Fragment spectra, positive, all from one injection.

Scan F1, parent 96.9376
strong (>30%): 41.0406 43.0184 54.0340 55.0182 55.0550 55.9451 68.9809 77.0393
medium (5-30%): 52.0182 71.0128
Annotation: No confident match or formula.

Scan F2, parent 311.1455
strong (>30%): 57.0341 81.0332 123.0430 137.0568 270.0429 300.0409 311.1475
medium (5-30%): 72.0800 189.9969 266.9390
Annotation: By mass alone: 72.0800 C4H10N+, 57.0341 C3H5O+.

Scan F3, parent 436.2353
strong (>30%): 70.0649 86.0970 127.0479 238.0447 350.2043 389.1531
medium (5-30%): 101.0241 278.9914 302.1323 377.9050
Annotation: By mass alone: 86.0970 C5H12N+, 70.0649 C4H8N+. Commonly read as 86.0970 (leucine or isoleucine immonium), 70.0649 (proline immonium), though other structures fit.

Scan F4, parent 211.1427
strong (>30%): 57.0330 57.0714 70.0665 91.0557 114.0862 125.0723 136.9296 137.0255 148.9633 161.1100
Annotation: By mass alone: 57.0330 C3H5O+.

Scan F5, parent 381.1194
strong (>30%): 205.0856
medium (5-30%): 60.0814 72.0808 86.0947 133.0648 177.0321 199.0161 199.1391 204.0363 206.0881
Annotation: By mass alone: 72.0808 C4H10N+, 60.0814 C3H10N+.

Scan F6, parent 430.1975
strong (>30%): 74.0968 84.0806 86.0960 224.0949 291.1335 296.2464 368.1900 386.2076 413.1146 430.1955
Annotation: Mass differences fit CO2 to 386.2076. By mass alone: 86.0960 C5H12N+, 84.0806 C5H10N+, 74.0968 C4H12N+. Commonly read as 86.0960 (leucine or isoleucine immonium), 84.0806 (lysine or pipecolate immonium), though other structures fit.

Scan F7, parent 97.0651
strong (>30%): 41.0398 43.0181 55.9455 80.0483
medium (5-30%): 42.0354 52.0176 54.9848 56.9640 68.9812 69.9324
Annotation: Tentative composition C6H9O+. The call may need more than this one scan.

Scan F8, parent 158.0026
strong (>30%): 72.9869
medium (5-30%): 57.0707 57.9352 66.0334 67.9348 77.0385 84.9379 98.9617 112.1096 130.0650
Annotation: By mass alone: 66.0334 C4H4N+.

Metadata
Organism: Homo sapiens
MS platform: 6545 Q-TOF LC/MS
Data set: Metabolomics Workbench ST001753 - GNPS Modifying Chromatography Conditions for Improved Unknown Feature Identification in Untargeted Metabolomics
